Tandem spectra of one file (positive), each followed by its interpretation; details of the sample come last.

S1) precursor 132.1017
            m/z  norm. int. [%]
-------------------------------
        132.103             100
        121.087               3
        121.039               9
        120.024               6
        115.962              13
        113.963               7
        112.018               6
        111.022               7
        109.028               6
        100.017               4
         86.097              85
Tentatively Leucine, CC(C)CC(N)C(=O)O or a related isomer (C6H13NO2, [M+H]+). Likely class: Carboxylic acids and derivatives. A better scan would help confirm this. Elutes at 9.4 min.
Annotated peaks: 86.097 C5H12N+ (CH2O2 lost) | 132.103 C6H14NO2+ (precursor)
Structure candidates for C6H13NO2 [M+H]+, most likely first: 58% Leucine, CC(C)CC(N)C(=O)O | 8% Isoleucine, CCC(C)C(N)C(=O)O | 34% not listed

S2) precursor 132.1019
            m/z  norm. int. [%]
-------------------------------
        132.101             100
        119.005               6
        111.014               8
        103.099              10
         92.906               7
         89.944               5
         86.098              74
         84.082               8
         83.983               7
C6H14NO2+; most likely C6H13NO2 as [M+H]+. No structure assigned. Elutes at 9.4 min.

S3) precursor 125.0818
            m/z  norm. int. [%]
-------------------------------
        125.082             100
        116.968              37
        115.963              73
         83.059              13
Tentative composition C5H9N4+. A better scan would help confirm this. Elutes at 9.5 min.

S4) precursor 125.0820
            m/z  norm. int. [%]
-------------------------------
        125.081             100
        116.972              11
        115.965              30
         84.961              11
Tentative composition C5H9N4+. A better scan would help confirm this. Elutes at 9.6 min.

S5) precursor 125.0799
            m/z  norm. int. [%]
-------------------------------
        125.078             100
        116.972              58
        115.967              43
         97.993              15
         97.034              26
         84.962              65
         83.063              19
Reads as inorganic or metal-containing ion. A better scan would help confirm this. Elutes at 9.7 min.

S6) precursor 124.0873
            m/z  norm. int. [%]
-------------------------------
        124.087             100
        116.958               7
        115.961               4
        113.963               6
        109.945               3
Tentative composition C6H10N3+. A better scan would help confirm this. Elutes at 9.7 min.

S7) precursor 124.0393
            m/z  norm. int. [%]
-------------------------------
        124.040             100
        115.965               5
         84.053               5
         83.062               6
Ion formula C6H6NO2+; adduct and structure open. A better scan would help confirm this. Elutes at 9.7 min.

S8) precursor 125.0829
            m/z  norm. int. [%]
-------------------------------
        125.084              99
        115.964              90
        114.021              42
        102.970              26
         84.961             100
Tentative composition C5H9N4+. A better scan would help confirm this. Elutes at 9.8 min.

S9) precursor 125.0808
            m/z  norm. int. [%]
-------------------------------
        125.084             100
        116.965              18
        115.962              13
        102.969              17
Reads as inorganic or metal-containing ion. A better scan would help confirm this. Elutes at 9.9 min.

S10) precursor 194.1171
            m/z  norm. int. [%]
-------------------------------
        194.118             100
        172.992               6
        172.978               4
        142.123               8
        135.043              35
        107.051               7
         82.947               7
Tentative composition C11H16NO2+. Elutes at 9.9 min.
Annotated peaks: 107.051 C7H7O+ (C4H9NO lost) | 135.043 C8H7O2+ (C3H9N lost) | 194.118 C11H16NO2+ (precursor)

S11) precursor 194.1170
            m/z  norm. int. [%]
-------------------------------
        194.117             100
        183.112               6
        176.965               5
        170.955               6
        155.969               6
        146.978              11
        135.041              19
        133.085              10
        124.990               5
Ion formula C11H16NO2+; adduct and structure open. A better scan would help confirm this. Elutes at 9.9 min.

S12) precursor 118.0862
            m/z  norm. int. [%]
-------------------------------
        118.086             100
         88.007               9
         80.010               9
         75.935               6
Tentative composition C5H12NO2+. Elutes at 9.9 min.

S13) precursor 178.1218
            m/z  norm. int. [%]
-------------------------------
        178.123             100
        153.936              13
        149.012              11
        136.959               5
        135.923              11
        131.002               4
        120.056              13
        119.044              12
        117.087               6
Ion formula C11H16NO+; adduct and structure open. A better scan would help confirm this. Elutes at 9.9 min.

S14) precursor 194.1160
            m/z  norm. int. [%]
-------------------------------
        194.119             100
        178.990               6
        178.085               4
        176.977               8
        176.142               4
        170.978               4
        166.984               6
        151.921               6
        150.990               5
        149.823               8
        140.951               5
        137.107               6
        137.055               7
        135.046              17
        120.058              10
Ion formula C11H16NO2+; adduct and structure open. A better scan would help confirm this. Elutes at 9.9 min.

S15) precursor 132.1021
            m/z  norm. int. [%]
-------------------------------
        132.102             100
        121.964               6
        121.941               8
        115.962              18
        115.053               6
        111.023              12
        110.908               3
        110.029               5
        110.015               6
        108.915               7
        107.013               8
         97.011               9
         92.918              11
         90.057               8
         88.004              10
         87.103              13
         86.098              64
Ion formula C6H14NO2+; adduct and structure open. Elutes at 10.0 min.

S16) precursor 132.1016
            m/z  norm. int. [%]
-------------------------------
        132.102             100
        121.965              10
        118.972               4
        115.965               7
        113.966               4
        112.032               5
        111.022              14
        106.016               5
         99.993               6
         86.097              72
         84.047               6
C6H14NO2+; most likely C6H13NO2 as [M+H]+. No structure assigned. Likely class: Carboxylic acids and derivatives. A better scan would help confirm this. Elutes at 10.0 min.
Annotated peaks: 86.097 C5H12N+ (CH2O2 lost) | 132.102 C6H14NO2+ (precursor)
Structure candidates for C6H13NO2 [M+H]+, most likely first: 19% Leucine, CC(C)CC(N)C(=O)O | 5% Isoleucine, CCC(C)C(N)C(=O)O | 76% not listed

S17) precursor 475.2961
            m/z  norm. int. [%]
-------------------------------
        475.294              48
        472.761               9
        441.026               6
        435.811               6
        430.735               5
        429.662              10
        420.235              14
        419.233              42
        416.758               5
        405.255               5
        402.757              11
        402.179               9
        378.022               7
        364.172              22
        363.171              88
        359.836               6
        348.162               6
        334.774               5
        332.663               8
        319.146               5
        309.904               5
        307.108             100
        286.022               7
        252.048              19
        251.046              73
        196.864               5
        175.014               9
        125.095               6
Tentative composition C28H44O4P+. A better scan would help confirm this. Elutes at 10.0 min.
Annotated peaks: 125.095 C8H13O+ | 175.014 C6H8O4P+ | 251.046 C12H12O4P+ | 307.108 C16H20O4P+ | 319.146 C18H24O3P+ | 363.171 C20H28O4P+ | 405.255 C24H38O3P+ (C4H6O lost) | 419.233 C24H36O4P+ (C4H8 lost) | 475.294 C28H44O4P+ (precursor)
Structure candidates for C28H43O4P [M+H]+, most likely first: 16% CC(C)(C)CC(C)(C)c1ccc(OP(=O)(O)Oc2ccc(C(C)(C)CC(C)(C)C)cc2)cc1 | 5% bis(2,4-ditert-butylphenyl) hydrogen phosphate, CC(C)(C)c1ccc(OP(=O)(O)Oc2ccc(C(C)(C)C)cc2C(C)(C)C)c(C(C)(C)C)c1 | 5% 2-hexyldecyl diphenyl phosphate, CCCCCCCCC(CCCCCC)COP(=O)(Oc1ccccc1)Oc1ccccc1 | 4% bis(4-octylphenyl) hydrogen phosphate, CCCCCCCCc1ccc(OP(=O)(O)Oc2ccc(CCCCCCCC)cc2)cc1 | 70% not listed

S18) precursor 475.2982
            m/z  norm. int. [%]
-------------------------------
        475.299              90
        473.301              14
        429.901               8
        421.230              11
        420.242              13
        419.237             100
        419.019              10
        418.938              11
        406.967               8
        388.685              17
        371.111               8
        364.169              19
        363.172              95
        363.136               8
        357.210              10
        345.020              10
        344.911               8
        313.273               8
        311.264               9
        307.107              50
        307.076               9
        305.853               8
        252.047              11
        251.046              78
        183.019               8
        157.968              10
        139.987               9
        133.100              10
Tentative composition C28H44O4P+. Elutes at 10.0 min.
Annotated peaks: 133.100 C10H13+ | 183.019 C8H8O3P+ | 251.046 C12H12O4P+ | 307.107 C16H20O4P+ | 363.172 C20H28O4P+ | 419.237 C24H36O4P+ (C4H8 lost) | 475.299 C28H44O4P+ (precursor)
Structure candidates for C28H43O4P [M+H]+, most likely first: 14% CC(C)(C)CC(C)(C)c1ccc(OP(=O)(O)Oc2ccc(C(C)(C)CC(C)(C)C)cc2)cc1 | 4% bis(2,4-ditert-butylphenyl) hydrogen phosphate, CC(C)(C)c1ccc(OP(=O)(O)Oc2ccc(C(C)(C)C)cc2C(C)(C)C)c(C(C)(C)C)c1 | 82% not listed

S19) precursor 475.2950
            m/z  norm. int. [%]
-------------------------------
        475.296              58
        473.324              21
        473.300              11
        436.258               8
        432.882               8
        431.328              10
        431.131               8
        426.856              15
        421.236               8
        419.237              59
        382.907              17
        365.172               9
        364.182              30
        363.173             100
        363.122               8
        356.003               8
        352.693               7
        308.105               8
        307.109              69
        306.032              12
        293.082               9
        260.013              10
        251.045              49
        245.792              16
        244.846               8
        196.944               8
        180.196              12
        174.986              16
[M+H]+ of C28H43O4P; best candidate, uncertain: bis(2,4-ditert-butylphenyl) hydrogen phosphate, CC(C)(C)c1ccc(OP(=O)(O)Oc2ccc(C(C)(C)C)cc2C(C)(C)C)c(C(C)(C)C)c1. Likely class: Organic phosphoric acids and derivatives. A better scan would help confirm this. Elutes at 10.1 min.
Annotated peaks: 251.045 C12H12O4P+ | 307.109 C16H20O4P+ | 363.173 C20H28O4P+ | 419.237 C24H36O4P+ (C4H8 lost) | 475.296 C28H44O4P+ (precursor)
Structure candidates for C28H43O4P [M+H]+, most likely first: 54% bis(2,4-ditert-butylphenyl) hydrogen phosphate, CC(C)(C)c1ccc(OP(=O)(O)Oc2ccc(C(C)(C)C)cc2C(C)(C)C)c(C(C)(C)C)c1 | 46% not listed

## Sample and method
Instrument: maXis
Method: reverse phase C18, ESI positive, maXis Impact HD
Run type: blank
Title: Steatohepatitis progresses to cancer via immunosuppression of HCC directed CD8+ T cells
